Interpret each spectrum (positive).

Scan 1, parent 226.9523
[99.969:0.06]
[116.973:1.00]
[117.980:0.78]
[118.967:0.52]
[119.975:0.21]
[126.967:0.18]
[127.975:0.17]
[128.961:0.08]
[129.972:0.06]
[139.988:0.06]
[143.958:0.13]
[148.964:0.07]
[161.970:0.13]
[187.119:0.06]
Reads as inorganic or metal-containing ion. Retention 12.2 min.

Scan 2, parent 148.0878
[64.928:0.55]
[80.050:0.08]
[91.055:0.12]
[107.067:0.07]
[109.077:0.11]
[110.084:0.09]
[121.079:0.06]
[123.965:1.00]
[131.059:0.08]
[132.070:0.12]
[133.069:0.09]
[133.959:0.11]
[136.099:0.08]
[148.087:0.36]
Ion formula probably C8H10N3+. May be an in-source fragment. Much of the strong signal is not assigned to this ion. Retention 12.2 min.

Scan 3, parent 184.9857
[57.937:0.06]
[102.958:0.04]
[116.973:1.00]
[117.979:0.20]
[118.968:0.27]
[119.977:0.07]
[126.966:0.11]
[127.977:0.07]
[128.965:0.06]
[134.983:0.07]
Reads as inorganic or metal-containing ion. Retention 11.8 min.

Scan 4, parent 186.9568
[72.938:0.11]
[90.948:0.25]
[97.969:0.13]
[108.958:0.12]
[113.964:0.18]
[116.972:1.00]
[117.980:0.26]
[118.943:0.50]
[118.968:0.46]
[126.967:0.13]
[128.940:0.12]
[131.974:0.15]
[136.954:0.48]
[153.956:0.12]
Reads as inorganic or metal-containing ion. Retention 12.4 min.

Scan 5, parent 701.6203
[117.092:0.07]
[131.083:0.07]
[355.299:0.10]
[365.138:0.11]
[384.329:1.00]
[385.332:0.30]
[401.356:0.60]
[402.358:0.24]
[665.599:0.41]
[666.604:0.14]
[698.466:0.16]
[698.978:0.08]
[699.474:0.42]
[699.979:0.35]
Ion formula probably C44H81N2O4+. Retention 9.1 min.
Annotated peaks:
  117.092 = C6H13O2+
  131.083 = C5H11N2O2+
  384.329 = C26H42NO+
  401.356 = C26H45N2O+
  665.599 = C44H77N2O2+ (loss of 2 H2O)
Candidates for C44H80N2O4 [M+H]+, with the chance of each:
  CCCCCCC(O)CCCCCCCCCCC(=O)NCc1cccc(CNC(=O)CCCCCCCCCCC(O)CCCCCC)c1 0.28
  CCCCCCC(O)CCCCCCCCCCC(=O)NCc1ccc(CNC(=O)CCCCCCCCCCC(O)CCCCCC)cc1 0.17
  CCCCCCCC(O)CCCCCCCCCC(=O)NCc1cccc(CNC(=O)CCCCCCCCCC(O)CCCCCCC)c1 0.03
  not listed 0.52

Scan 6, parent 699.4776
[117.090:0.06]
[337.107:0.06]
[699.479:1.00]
Ion formula probably C38H69NO8P+. The selected precursor is its M+1 isotope peak. Retention 9.0 min.

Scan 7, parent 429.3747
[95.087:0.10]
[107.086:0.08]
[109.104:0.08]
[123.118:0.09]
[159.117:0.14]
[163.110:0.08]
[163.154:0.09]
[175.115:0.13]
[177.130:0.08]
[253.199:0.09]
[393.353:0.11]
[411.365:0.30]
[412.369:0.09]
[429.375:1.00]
Ion C29H49O2+, likely [M+H]+ of C29H48O2; structure open. Retention 9.4 min.
Annotated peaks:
  95.087 = C7H11+
  107.086 = C8H11+
  123.118 = C9H15+
  159.117 = C12H15+
  393.353 = C29H45+ (loss of 2 H2O)
  411.365 = C29H47O+ (loss of H2O)
  429.375 = precursor
Candidates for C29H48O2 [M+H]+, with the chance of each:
  CCC(CCC(C)C1CCC2C3C(=O)C=C4CC(O)CCC4(C)C3CCC12C)C(C)C 0.12
  CCC(CCC(C)C1CCC2C3C(C=O)=C4CC(O)CCC4(C)C3CCC12C)C(C)C 0.08
  Stigmastane-3,6-dione, CCC(CCC(C)C1CCC2C3CC(=O)C4CC(=O)CCC4(C)C3CCC12C)C(C)C 0.04
  not listed 0.76

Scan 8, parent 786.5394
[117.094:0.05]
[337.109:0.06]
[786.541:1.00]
Ion formula probably C44H78NNaO7P+. Another ion of the same compound would help confirm this. Retention 9.6 min.

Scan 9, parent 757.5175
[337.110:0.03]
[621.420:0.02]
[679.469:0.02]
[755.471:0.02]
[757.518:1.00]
Ion formula probably C42H75N2NaO6P+. Another ion of the same compound would help confirm this. Retention 9.4 min.

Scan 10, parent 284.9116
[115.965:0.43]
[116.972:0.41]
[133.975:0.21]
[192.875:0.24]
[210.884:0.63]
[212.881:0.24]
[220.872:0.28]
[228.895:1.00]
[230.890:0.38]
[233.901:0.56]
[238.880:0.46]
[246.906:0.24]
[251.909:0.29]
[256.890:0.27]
Reads as inorganic or metal-containing ion. Retention 11.0 min.

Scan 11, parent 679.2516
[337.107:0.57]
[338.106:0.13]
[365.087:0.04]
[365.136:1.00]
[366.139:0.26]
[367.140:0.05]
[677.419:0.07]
Formula candidates: C40H39O10+ (92% of fragment height). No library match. Retention 11.7 min.

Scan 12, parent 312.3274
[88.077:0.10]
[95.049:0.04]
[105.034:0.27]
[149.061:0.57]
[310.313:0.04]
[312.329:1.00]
The ion is C20H42NO+. A better scan would help confirm this. Retention 8.8 min.

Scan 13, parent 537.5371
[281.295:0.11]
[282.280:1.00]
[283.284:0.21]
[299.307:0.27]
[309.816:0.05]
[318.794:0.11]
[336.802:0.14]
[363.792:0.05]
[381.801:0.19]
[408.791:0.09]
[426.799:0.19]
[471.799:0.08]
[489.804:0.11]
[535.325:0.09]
Tentatively N-[2-(hexadecanoylamino)ethyl]hexadecanamide, CCCCCCCCCCCCCCCC(=O)NCCNC(=O)CCCCCCCCCCCCCCC or a related isomer (C34H68N2O2, [M+H]+). Class: Fatty Acyls. Retention 11.3 min.
Annotated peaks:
  281.295 = C18H37N2+
  282.280 = C18H36NO+
  299.307 = C18H39N2O+
Candidates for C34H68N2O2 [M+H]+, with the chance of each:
  N-[2-(hexadecanoylamino)ethyl]hexadecanamide, CCCCCCCCCCCCCCCC(=O)NCCNC(=O)CCCCCCCCCCCCCCC 0.65
  not listed 0.35

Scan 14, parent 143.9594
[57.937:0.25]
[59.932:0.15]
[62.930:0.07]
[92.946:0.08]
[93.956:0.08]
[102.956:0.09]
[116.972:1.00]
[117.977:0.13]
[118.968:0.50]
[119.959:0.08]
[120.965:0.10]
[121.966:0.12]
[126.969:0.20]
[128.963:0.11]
Reads as inorganic or metal-containing ion. Retention 12.2 min.

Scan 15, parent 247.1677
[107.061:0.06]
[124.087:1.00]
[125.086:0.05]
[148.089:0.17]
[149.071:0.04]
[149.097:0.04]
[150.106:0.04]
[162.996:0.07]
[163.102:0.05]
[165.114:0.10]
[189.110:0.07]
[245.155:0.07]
Ion formula probably C12H19N6+. Retention 12.2 min.
Annotated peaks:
  107.061 = C6H7N2+
  124.087 = C6H10N3+
  148.089 = C8H10N3+ (loss of C4H9N3)
  165.114 = C8H13N4+ (loss of C4H6N2)

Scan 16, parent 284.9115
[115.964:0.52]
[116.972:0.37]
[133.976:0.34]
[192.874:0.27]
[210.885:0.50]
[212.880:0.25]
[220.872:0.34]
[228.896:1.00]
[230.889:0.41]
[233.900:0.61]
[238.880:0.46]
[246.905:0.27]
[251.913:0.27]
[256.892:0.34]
Reads as inorganic or metal-containing ion. Retention 11.6 min.

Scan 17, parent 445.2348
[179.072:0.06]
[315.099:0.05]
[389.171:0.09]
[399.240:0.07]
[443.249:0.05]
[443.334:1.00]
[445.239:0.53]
Ion formula probably C20H39NaO7P+. A better scan would help confirm this. Much of the strong signal is not assigned to this ion. Retention 12.0 min.

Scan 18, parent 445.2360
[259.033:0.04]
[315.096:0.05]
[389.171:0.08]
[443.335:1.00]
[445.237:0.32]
Ion formula probably C20H39NaO7P+. A better scan would help confirm this. Much of the strong signal is not assigned to this ion. Retention 11.4 min.

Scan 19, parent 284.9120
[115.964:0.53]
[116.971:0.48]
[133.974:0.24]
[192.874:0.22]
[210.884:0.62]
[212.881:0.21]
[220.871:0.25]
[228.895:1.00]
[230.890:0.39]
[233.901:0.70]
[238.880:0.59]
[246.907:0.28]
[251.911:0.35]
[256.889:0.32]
Reads as inorganic or metal-containing ion. Retention 10.5 min.

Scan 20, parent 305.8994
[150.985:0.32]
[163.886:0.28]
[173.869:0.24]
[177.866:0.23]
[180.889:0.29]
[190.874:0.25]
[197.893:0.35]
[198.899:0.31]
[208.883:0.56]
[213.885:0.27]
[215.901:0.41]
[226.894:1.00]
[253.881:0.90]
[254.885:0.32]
Reads as inorganic or metal-containing ion. Retention 12.4 min.

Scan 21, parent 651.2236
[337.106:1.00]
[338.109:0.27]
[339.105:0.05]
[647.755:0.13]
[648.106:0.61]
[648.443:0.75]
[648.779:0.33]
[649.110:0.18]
The ion is C36H36NaO10+. A better scan would help confirm this. Much of the strong signal is not assigned to this ion. Retention 10.9 min.

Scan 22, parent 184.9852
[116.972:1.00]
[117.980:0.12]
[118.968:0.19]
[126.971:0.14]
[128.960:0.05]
Reads as inorganic or metal-containing ion. Retention 10.7 min.

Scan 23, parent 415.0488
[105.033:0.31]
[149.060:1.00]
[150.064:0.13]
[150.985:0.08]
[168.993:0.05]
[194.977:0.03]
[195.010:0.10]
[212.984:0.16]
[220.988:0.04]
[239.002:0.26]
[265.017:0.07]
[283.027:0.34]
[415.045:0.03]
Formula candidates: C18H17ClN2NaO4S+ (100% of fragment height). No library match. Retention 12.4 min.

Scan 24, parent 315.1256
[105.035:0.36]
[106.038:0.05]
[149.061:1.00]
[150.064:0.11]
Likely Diethylene glycol dibenzoate, O=C(OCCOCCOC(=O)c1ccccc1)c1ccccc1 or a close isomer (C18H18O5, [M+H]+). Retention 9.5 min.
Annotated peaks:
  105.035 = C7H5O+
  149.061 = C9H9O2+
Candidates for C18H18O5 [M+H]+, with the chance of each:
  Diethylene glycol dibenzoate, O=C(OCCOCCOC(=O)c1ccccc1)c1ccccc1 0.45
  not listed 0.55

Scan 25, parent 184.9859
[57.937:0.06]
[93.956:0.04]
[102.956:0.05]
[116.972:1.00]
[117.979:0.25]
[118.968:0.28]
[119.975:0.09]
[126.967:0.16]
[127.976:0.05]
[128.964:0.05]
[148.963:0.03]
Reads as inorganic or metal-containing ion. Retention 12.2 min.

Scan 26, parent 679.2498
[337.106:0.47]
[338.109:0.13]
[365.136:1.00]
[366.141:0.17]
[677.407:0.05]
Formula candidates: C29H43O18+ (92% of fragment height). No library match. Retention 9.9 min.

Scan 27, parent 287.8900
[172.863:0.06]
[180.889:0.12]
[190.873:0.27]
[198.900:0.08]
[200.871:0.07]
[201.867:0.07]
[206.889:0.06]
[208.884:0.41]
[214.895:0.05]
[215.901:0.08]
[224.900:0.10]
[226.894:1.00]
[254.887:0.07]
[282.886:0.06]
Reads as inorganic or metal-containing ion. Retention 12.4 min.

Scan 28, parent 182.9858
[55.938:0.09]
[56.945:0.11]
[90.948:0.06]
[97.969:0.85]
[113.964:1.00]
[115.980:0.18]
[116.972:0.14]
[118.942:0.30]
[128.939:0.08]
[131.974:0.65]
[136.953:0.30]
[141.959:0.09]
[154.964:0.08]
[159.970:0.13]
Reads as inorganic or metal-containing ion. Retention 12.4 min.

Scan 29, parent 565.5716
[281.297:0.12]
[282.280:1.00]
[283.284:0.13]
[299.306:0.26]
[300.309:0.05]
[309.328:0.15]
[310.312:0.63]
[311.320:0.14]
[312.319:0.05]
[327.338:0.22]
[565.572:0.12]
Tentatively N-[2-(hexadecanoylamino)ethyl]octadecanamide, CCCCCCCCCCCCCCCCCC(=O)NCCNC(=O)CCCCCCCCCCCCCCC or a related isomer (C36H72N2O2, [M+H]+). A better scan would help confirm this. Retention 9.2 min.
Annotated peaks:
  281.297 = C18H37N2+
  282.280 = C18H36NO+
  299.306 = C18H39N2O+
  309.328 = C20H41N2+
  310.312 = C20H40NO+
  327.338 = C20H43N2O+
  565.572 = precursor
Candidates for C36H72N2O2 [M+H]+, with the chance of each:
  N-[2-(hexadecanoylamino)ethyl]octadecanamide, CCCCCCCCCCCCCCCCCC(=O)NCCNC(=O)CCCCCCCCCCCCCCC 0.64
  not listed 0.36

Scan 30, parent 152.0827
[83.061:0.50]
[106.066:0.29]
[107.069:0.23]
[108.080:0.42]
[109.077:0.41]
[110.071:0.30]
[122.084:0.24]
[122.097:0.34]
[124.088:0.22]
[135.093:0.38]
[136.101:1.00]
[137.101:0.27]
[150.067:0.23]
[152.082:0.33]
Ion formula probably C7H10N3O+. A better scan would help confirm this. Retention 12.1 min.

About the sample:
Acquired on: maXis
Method: C18 RP-UPLC maXis Impact positive mode
Run type: blank
